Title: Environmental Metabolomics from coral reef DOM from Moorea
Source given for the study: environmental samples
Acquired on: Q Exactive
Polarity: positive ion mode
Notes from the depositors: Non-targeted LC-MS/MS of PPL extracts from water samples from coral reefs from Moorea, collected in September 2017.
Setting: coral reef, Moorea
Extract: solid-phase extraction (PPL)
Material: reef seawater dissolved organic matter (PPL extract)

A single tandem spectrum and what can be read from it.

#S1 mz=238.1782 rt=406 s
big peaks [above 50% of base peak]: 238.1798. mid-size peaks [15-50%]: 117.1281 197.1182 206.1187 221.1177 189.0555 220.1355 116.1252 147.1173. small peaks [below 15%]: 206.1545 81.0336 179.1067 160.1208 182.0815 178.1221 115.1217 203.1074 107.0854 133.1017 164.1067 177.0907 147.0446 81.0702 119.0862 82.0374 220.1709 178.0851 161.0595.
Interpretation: Fragments with one fitting formula: 107.0854 C8H11+.
